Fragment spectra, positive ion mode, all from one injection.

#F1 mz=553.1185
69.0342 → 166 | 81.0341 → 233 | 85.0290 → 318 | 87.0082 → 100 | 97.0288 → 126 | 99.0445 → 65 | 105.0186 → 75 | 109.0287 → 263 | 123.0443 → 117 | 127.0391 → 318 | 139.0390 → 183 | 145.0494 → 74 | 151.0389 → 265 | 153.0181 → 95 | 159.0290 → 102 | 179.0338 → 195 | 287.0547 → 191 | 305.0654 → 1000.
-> Tentatively O=C(O)CC(=O)OCC1OC(OC2=Cc3c(O)cc(O)cc3OC2c2cc(O)c(O)c(O)c2)C(O)C(O)C1O or a related isomer (C24H24O15, [M+H]+). Confidence 0.52. Energy setting: 27.5.
Structure candidates for C24H24O15 [M+H]+, most likely first: O=C(O)CC(=O)OCC1OC(OC2=Cc3c(O)cc(O)cc3OC2c2cc(O)c(O)c(O)c2)C(O)C(O)C1O 52%; O=C(O)CC(=O)OCC1OC(OC2=Cc3c(cc(O)c(O)c3O)OC2c2ccc(O)c(O)c2)C(O)C(O)C1O 6%; other 42%
Fragment ions: 69.0342 = C4H5O+; 81.0341 = C5H5O+; 85.0290 = C4H5O2+; 87.0082 = C3H3O3+; 97.0288 = C5H5O2+; 99.0445 = C5H7O2+; 105.0186 = C3H5O4+; 109.0287 = C6H5O2+; 123.0443 = C7H7O2+; 127.0391 = C6H7O3+; 139.0390 = C7H7O3+; 145.0494 = C6H9O4+; 151.0389 = C8H7O3+; 153.0181 = C7H5O4+; 159.0290 = C6H7O5+; 179.0338 = C9H7O4+; 287.0547 = C15H11O6+; 305.0654 = C15H13O7+

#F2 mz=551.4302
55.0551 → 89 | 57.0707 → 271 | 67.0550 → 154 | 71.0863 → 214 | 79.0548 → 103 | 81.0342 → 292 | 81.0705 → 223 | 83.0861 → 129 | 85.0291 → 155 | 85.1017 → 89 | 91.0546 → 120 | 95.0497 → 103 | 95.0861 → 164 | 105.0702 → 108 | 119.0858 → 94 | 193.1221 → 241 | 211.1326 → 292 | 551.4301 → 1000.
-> Ion formula probably C33H59O6+. Energy setting: 27.5.
Fragment ions: 55.0551 = C4H7+; 57.0707 = C4H9+; 67.0550 = C5H7+; 71.0863 = C5H11+; 79.0548 = C6H7+; 81.0342 = C5H5O+; 81.0705 = C6H9+; 83.0861 = C6H11+; 85.0291 = C4H5O2+; 85.1017 = C6H13+; 91.0546 = C7H7+; 95.0497 = C6H7O+; 95.0861 = C7H11+; 105.0702 = C8H9+; 119.0858 = C9H11+; 193.1221 = C12H17O2+; 211.1326 = C12H19O3+; 551.4301 = precursor

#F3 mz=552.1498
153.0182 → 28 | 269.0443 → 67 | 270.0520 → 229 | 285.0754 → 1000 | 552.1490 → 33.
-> Candidate ion formulas, none certain: C28H26NO11+ (100% of fragment height). Under C28H26NO11+: fragment formulas: 285.0754 C16H13O5+, 269.0443 C15H9O5+. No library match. Energy setting: 27.5.

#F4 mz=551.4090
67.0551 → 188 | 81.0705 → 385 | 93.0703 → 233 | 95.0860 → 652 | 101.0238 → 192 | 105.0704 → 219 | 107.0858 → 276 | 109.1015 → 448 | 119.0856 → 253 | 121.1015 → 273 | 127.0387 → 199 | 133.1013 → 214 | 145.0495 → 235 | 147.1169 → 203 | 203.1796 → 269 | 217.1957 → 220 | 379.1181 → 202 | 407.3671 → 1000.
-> Candidate ion formulas, none certain: C36H55O4+ (88% of fragment height). Under C36H55O4+: fragments: 407.3671 C30H47+, 217.1957 C16H25+, 203.1796 C15H23+, 147.1169 C11H15+, 145.0495 C6H9O4+, 133.1013 C10H13+, 127.0387 C6H7O3+, 121.1015 C9H13+, 119.0856 C9H11+, 109.1015 C8H13+, 107.0858 C8H11+, 105.0704 C8H9+, 101.0238 C4H5O3+, 95.0860 C7H11+, 93.0703 C7H9+, 81.0705 C6H9+, 67.0551 C5H7+. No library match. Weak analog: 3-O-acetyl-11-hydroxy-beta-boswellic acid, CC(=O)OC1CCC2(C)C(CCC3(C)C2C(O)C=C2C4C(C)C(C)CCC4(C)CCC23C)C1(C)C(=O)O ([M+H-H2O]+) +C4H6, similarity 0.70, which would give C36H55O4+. Energy setting: 27.5.

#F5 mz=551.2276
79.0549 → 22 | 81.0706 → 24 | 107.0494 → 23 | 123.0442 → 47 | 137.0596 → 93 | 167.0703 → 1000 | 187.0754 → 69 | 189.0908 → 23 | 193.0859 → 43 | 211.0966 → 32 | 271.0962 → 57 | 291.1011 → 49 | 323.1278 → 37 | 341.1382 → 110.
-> Candidate ion formulas, none certain: C31H35O9+ (97% of fragment height). Under C31H35O9+: fragments: 341.1382 C20H21O5+, 291.1011 C19H15O3+, 271.0962 C16H15O4+, 193.0859 C11H13O3+, 187.0754 C12H11O2+, 167.0703 C9H11O3+, 137.0596 C8H9O2+, 123.0442 C7H7O2+. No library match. Energy setting: 27.5.

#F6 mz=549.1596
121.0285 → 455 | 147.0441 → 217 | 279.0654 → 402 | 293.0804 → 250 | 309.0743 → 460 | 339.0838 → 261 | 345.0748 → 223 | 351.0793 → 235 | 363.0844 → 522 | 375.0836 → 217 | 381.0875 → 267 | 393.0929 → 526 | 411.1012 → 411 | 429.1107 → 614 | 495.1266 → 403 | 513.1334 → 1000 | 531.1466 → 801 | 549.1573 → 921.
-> No formula scored well. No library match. Energy setting: 27.5.

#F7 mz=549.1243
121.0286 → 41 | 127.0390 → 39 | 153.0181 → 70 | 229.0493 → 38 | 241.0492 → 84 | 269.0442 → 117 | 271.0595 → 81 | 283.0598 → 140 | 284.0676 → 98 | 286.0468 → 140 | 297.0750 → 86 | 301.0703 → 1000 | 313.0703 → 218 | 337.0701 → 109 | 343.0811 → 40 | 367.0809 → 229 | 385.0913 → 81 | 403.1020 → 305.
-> C25H25O14+; most likely C25H24O14 as [M+H]+. No structure assigned. Confidence 0.82. Energy setting: 27.5.
Structure candidates for C25H24O14 [M+H]+, most likely first: COc1c(OC2OC(COC(=O)CC(=O)O)C(O)C(O)C2O)cc2occ(-c3ccc(O)cc3)c(=O)c2c1O 20%; COc1cc2c(=O)c(C3(O)C=CC(=O)C=C3)coc2cc1OC1OC(COC(=O)CC(=O)O)C(O)C(O)C1O 4%; other 76%
Fragment ions: 121.0286 = C7H5O2+; 153.0181 = C7H5O4+; 241.0492 = C14H9O4+; 269.0442 = C15H9O5+; 271.0595 = C15H11O5+; 283.0598 = C16H11O5+; 286.0468 = C15H10O6+•; 297.0750 = C17H13O5+; 301.0703 = C16H13O6+; 313.0703 = C17H13O6+; 337.0701 = C19H13O6+; 343.0811 = C18H15O7+; 367.0809 = C20H15O7+; 385.0913 = C20H17O8+; 403.1020 = C20H19O9+

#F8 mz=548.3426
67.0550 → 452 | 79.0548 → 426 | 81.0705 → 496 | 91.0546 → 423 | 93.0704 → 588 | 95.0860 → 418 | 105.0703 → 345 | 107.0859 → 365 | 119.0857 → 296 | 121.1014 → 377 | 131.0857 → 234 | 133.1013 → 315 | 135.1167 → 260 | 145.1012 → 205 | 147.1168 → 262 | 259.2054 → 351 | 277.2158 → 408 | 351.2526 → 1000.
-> A weak lead: MGMG 18:3;O, C27H46O10, [M+NH4]+. Confidence 0.55. Energy setting: 27.5.
Fragment ions: 67.0550 = C5H7+; 79.0548 = C6H7+; 81.0705 = C6H9+; 91.0546 = C7H7+; 93.0704 = C7H9+; 95.0860 = C7H11+; 105.0703 = C8H9+; 107.0859 = C8H11+; 119.0857 = C9H11+; 121.1014 = C9H13+; 131.0857 = C10H11+; 133.1013 = C10H13+; 135.1167 = C10H15+; 145.1012 = C11H13+; 147.1168 = C11H15+; 259.2054 = C18H27O+; 277.2158 = C18H29O2+; 351.2526 = C21H35O4+

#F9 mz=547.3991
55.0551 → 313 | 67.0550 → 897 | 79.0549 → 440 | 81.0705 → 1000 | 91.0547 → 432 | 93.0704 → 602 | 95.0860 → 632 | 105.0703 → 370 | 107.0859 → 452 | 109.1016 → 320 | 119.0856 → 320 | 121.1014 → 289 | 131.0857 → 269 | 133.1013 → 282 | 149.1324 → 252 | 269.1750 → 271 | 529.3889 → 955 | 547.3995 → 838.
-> Ion formula probably C33H55O6+. Confidence 0.81. Energy setting: 27.5.
Fragment ions: 55.0551 = C4H7+; 67.0550 = C5H7+; 79.0549 = C6H7+; 81.0705 = C6H9+; 91.0547 = C7H7+; 93.0704 = C7H9+; 95.0860 = C7H11+; 105.0703 = C8H9+; 107.0859 = C8H11+; 109.1016 = C8H13+; 119.0856 = C9H11+; 121.1014 = C9H13+; 131.0857 = C10H11+; 133.1013 = C10H13+; 149.1324 = C11H17+; 269.1750 = C15H25O4+; 529.3889 = C33H53O5+; 547.3995 = precursor

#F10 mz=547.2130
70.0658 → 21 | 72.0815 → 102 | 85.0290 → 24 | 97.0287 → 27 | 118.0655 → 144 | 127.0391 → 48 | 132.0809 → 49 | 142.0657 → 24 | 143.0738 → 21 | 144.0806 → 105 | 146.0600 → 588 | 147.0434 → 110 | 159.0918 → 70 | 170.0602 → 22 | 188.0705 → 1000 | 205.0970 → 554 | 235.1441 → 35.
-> By mass alone: 159.0918 C10H11N2+, 144.0806 C10H10N+, 118.0655 C8H8N+. No formula scored well. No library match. Energy setting: 27.5.

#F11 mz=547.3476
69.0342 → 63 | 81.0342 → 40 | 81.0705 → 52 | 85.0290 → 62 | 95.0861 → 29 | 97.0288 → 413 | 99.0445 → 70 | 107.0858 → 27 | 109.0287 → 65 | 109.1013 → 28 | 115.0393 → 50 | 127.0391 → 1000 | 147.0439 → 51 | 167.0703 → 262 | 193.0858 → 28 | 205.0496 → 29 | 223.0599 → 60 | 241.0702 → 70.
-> Ion formula probably C28H51O10+. Confidence 0.59. Energy setting: 27.5.
Fragment ions: 69.0342 = C4H5O+; 81.0342 = C5H5O+; 81.0705 = C6H9+; 85.0290 = C4H5O2+; 97.0288 = C5H5O2+; 99.0445 = C5H7O2+; 109.0287 = C6H5O2+; 115.0393 = C5H7O3+; 127.0391 = C6H7O3+; 147.0439 = C9H7O2+; 167.0703 = C9H11O3+; 223.0599 = C11H11O5+; 241.0702 = C11H13O6+

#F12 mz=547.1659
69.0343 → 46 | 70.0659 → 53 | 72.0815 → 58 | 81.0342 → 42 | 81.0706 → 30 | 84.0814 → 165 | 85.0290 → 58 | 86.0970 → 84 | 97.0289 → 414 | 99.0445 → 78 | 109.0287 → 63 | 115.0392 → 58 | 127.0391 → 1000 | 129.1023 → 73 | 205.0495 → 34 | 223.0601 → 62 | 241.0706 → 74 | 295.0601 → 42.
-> By mass alone: 129.1023 C6H13N2O+, 127.0391 C6H7O3+, 115.0392 C5H7O3+, 109.0287 C6H5O2+, 99.0445 C5H7O2+, 97.0289 C5H5O2+, 86.0970 C5H12N+, 85.0290 C4H5O2+, 84.0814 C5H10N+. No formula scored well. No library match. Energy setting: 27.5.

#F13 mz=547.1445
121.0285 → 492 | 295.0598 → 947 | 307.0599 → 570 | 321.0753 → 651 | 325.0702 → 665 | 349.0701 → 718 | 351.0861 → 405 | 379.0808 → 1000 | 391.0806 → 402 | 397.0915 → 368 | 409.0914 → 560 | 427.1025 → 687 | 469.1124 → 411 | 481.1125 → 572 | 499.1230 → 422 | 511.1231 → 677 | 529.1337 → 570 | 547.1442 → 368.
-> Likely Schaftoside, O=c1cc(-c2ccc(O)cc2)oc2c(C3OCC(O)C(O)C3O)c(O)c(C3OC(CO)C(O)C(O)C3O)c(O)c12 or a close isomer (C26H28O14, [M+H-H2O]+). Confidence 0.82. Energy setting: 27.5.
Structure candidates for C26H28O14 [M+H-H2O]+, most likely first: Schaftoside, O=c1cc(-c2ccc(O)cc2)oc2c(C3OCC(O)C(O)C3O)c(O)c(C3OC(CO)C(O)C(O)C3O)c(O)c12 28%; Isoschaftoside, O=c1cc(-c2ccc(O)cc2)oc2c(C3OC(CO)C(O)C(O)C3O)c(O)c(C3OCC(O)C(O)C3O)c(O)c12 20%; O=c1cc(-c2ccc(O)cc2)oc2c(C3OC(CO)C(O)C(O)C3O)c(O)c(C3OC(CO)C(O)C3O)c(O)c12 5%; Apigenin 6-C-glucoside 8-C-arabinoside, O=c1cc(-c2ccc(O)cc2)oc2c(C3OC(CO)C(O)C3O)c(O)c(C3OC(CO)C(O)C(O)C3O)c(O)c12 4%; other 43%
Fragment ions: 121.0285 = C7H5O2+; 295.0598 = C17H11O5+; 307.0599 = C18H11O5+; 321.0753 = C19H13O5+; 325.0702 = C18H13O6+; 349.0701 = C20H13O6+; 351.0861 = C20H15O6+; 379.0808 = C21H15O7+; 397.0915 = C21H17O8+; 409.0914 = C22H17O8+; 427.1025 = C22H19O9+; 469.1124 = C24H21O10+; 481.1125 = C25H21O10+; 499.1230 = C25H23O11+; 511.1231 = C26H23O11+; 529.1337 = C26H25O12+; 547.1442 = precursor

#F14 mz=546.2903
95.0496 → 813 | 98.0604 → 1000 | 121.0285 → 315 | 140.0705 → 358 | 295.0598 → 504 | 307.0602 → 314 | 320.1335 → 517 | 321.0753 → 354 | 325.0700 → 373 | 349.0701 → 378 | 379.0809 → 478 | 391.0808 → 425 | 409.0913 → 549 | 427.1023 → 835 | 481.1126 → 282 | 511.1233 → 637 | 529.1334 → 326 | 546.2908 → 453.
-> Ion formula probably C26H44NO11+. Energy setting: 27.5.

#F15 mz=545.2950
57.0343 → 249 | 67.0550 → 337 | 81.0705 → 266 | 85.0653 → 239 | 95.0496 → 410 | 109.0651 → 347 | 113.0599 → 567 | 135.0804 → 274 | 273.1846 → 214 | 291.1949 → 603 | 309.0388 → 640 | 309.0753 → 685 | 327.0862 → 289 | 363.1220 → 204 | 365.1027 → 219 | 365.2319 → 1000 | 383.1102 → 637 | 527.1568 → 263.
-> Ion formula probably C27H45O11+. Confidence 0.83. Energy setting: 27.5.
Fragment ions: 57.0343 = C3H5O+; 67.0550 = C5H7+; 81.0705 = C6H9+; 85.0653 = C5H9O+; 95.0496 = C6H7O+; 109.0651 = C7H9O+; 113.0599 = C6H9O2+; 135.0804 = C9H11O+; 273.1846 = C18H25O2+; 291.1949 = C18H27O3+; 365.2319 = C21H33O5+

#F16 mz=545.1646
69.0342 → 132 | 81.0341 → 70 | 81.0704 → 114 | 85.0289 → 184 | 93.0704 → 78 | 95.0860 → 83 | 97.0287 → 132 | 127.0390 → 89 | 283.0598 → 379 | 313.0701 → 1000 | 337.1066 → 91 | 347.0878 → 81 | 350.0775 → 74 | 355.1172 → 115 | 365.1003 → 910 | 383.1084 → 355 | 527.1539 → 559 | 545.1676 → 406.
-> C27H29O12+; most likely C27H28O12 as [M+H]+. No structure assigned. Confidence 0.80. Energy setting: 27.5.
Fragment ions: 69.0342 = C4H5O+; 81.0341 = C5H5O+; 81.0704 = C6H9+; 85.0289 = C4H5O2+; 93.0704 = C7H9+; 95.0860 = C7H11+; 97.0287 = C5H5O2+; 127.0390 = C6H7O3+; 283.0598 = C16H11O5+; 313.0701 = C17H13O6+; 337.1066 = C20H17O5+; 355.1172 = C20H19O6+; 527.1539 = C27H27O11+; 545.1676 = precursor

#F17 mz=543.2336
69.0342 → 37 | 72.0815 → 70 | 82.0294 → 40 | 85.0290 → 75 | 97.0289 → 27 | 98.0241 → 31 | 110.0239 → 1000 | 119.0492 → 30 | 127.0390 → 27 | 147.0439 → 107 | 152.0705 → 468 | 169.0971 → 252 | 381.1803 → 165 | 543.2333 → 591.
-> Precursor loses C6H10O5 to 381.1803. By mass alone: 169.0971 C8H13N2O2+, 152.0705 C8H10NO2+, 110.0239 C5H4NO2+, 85.0290 C4H5O2+. Candidate ion formulas, none certain: C28H35N2O9+ (87% of fragment height). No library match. Energy setting: 27.5.

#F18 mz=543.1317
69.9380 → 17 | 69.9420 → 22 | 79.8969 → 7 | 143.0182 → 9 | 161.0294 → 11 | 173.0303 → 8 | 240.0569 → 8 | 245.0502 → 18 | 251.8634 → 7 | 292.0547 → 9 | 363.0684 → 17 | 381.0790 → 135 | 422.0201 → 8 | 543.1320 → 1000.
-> Ion formula probably C21H28NaO15+. Confidence 0.80. Energy setting: 27.5.
Fragment ions: 143.0182 = C2H7O7+; 173.0303 = C3H9O8+; 245.0502 = C6H13O10+; 363.0684 = C15H16NaO9+; 381.0790 = C15H18NaO10+; 543.1320 = precursor

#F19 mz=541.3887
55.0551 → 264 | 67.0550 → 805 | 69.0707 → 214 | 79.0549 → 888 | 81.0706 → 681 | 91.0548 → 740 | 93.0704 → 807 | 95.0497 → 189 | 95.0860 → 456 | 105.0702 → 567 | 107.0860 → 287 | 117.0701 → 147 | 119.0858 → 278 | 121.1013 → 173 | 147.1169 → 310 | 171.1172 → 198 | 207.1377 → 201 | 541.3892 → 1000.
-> Ion formula probably C34H53O5+. Energy setting: 27.5.
Fragment ions: 55.0551 = C4H7+; 67.0550 = C5H7+; 69.0707 = C5H9+; 79.0549 = C6H7+; 81.0706 = C6H9+; 91.0548 = C7H7+; 93.0704 = C7H9+; 95.0497 = C6H7O+; 95.0860 = C7H11+; 105.0702 = C8H9+; 107.0860 = C8H11+; 117.0701 = C9H9+; 119.0858 = C9H11+; 121.1013 = C9H13+; 147.1169 = C11H15+; 171.1172 = C13H15+; 207.1377 = C13H19O2+; 541.3892 = precursor

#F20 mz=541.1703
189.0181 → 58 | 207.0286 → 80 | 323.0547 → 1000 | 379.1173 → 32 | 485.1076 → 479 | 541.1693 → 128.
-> Ion formula probably C28H29O11+. Confidence 0.54. Energy setting: 27.5.
Fragment ions: 207.0286 = C10H7O5+; 323.0547 = C18H11O6+; 485.1076 = C24H21O11+; 541.1693 = precursor

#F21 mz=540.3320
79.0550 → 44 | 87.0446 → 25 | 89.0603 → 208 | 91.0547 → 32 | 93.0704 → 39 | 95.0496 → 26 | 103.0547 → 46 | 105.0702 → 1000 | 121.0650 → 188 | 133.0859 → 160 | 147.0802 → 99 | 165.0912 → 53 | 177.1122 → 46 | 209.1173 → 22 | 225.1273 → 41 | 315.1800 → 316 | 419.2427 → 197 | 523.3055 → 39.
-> By mass alone: 133.0859 C6H13O3+, 121.0650 C8H9O+, 105.0702 C8H9+, 89.0603 C4H9O2+. No formula scored well. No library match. Energy setting: 27.5.

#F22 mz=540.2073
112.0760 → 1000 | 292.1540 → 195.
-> Ion formula probably C25H34NO12+. Confidence 0.61. Energy setting: 27.5.
Fragment ions: 112.0760 = C6H10NO+; 292.1540 = C16H22NO4+

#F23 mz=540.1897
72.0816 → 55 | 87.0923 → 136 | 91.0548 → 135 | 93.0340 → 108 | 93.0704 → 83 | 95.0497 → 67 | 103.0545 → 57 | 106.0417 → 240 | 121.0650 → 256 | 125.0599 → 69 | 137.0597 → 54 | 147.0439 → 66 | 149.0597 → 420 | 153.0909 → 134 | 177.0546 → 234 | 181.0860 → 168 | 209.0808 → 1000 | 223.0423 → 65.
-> By mass alone: 125.0599 C7H9O2+, 121.0650 C8H9O+, 103.0545 C8H7+, 95.0497 C6H7O+, 93.0704 C7H9+, 93.0340 C6H5O+, 91.0548 C7H7+, 87.0923 C4H11N2+. No formula scored well. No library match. Energy setting: 27.5.

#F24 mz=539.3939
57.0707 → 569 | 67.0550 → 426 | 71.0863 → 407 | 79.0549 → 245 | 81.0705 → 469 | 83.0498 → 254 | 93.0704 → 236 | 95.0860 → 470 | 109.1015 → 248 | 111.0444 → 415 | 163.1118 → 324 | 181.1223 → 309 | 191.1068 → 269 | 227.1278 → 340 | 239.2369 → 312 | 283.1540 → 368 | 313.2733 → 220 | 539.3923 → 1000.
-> Ion formula probably C31H55O7+. Energy setting: 27.5.
Fragment ions: 57.0707 = C4H9+; 67.0550 = C5H7+; 71.0863 = C5H11+; 79.0549 = C6H7+; 81.0705 = C6H9+; 83.0498 = C5H7O+; 93.0704 = C7H9+; 95.0860 = C7H11+; 109.1015 = C8H13+; 111.0444 = C6H7O2+; 163.1118 = C11H15O+; 181.1223 = C11H17O2+; 191.1068 = C12H15O2+; 227.1278 = C12H19O4+; 239.2369 = C16H31O+; 283.1540 = C15H23O5+; 313.2733 = C19H37O3+; 539.3923 = precursor

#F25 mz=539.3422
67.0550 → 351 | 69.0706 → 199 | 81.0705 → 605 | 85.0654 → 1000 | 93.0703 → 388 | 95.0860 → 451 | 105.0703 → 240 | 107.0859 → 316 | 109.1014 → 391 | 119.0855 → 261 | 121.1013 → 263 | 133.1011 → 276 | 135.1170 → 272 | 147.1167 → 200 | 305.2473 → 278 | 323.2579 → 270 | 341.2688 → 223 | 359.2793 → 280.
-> Precursor loses C6H12O6 to 359.2793. By mass alone: 147.1167 C11H15+, 135.1170 C10H15+, 133.1011 C10H13+, 121.1013 C9H13+, 119.0855 C9H11+, 109.1014 C8H13+, 107.0859 C8H11+, 105.0703 C8H9+, 95.0860 C7H11+, 93.0703 C7H9+, 85.0654 C5H9O+, 81.0705 C6H9+. No formula scored well. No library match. Energy setting: 27.5.

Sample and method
Species named by the depositors: Ormosia hosiei
Instrument: Q Exactive
Data set: Reference metabolome of Ormosia hosiei, several tissues, redundant spectra removed
